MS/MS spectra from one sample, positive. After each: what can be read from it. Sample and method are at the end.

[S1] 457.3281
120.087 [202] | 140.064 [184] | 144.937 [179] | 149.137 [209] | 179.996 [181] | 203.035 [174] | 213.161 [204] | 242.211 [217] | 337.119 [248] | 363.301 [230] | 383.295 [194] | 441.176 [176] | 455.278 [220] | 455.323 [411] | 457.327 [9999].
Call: Ion formula probably C27H46NaO4+. A better scan would help confirm this. RT 5.8 min.

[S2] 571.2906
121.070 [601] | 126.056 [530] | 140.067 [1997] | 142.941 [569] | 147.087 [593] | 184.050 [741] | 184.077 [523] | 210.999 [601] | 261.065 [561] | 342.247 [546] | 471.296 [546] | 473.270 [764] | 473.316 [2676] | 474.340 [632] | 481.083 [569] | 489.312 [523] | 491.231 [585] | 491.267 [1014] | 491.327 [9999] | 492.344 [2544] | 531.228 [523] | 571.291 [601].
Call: Ion formula probably C27H48NaO9S+. Some main peaks are unassigned, so the spectrum may be mixed. RT 6.1 min.

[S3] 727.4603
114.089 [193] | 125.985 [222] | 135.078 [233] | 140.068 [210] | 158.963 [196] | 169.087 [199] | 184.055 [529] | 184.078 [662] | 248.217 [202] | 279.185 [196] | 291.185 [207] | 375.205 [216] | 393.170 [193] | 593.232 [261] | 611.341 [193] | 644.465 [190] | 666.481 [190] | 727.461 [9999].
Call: Ion formula probably C37H68NaO12+. Another ion of the same compound would help confirm this. RT 6.4 min.

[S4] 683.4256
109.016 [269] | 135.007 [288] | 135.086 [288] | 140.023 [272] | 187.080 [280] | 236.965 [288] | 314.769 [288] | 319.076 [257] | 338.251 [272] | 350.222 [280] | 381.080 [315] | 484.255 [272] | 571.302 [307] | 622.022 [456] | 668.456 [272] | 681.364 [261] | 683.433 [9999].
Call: Ion formula probably C35H64NaO11+. Another ion of the same compound would help confirm this. RT 6.4 min.

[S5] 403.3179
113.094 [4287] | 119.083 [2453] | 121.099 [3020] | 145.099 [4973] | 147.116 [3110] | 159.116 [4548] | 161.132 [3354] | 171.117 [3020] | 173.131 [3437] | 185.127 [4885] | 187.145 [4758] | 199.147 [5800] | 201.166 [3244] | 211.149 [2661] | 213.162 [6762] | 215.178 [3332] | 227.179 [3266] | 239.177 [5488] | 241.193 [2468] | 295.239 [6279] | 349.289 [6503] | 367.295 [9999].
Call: The ion is C26H43O3+. Some main peaks are unassigned, so the spectrum may be mixed. RT 5.8 min.

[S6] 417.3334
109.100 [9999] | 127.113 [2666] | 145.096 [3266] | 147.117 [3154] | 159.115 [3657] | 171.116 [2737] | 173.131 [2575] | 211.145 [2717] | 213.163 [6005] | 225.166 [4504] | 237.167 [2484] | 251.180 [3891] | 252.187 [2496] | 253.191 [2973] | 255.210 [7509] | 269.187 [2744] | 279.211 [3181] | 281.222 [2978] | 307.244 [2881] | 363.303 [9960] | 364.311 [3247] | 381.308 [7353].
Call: The ion is C27H45O3+. A better scan would help confirm this. RT 5.8 min.

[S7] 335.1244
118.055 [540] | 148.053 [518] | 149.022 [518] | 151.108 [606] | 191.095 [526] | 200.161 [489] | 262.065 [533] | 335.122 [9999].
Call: The ion is C19H20NaO4+. Another ion of the same compound would help confirm this. RT 6.3 min.

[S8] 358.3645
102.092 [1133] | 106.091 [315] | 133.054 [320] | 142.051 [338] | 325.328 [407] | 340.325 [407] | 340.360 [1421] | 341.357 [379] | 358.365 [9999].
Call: The ion is C22H48NO2+. A better scan would help confirm this. Estimated probability 0.94. RT 6.1 min.
Ranked candidates for C22H44O2 [M+NH4]+: behenic-acid, CCCCCCCCCCCCCCCCCCCCCC(=O)O (12%); not listed (88%)
Fragment ions: 358.365 precursor; 340.360 C22H46NO+ (loss of H2O); 102.092 C5H12NO+

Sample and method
Source given for the study: animalia
MS platform: maXis
Preparation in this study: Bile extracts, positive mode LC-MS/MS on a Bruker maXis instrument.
Method: positive mode LC-MS/MS, maXis
Material: bile
Title: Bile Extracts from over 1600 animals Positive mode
Tags: Bile Acids, Animals, Bile Salts
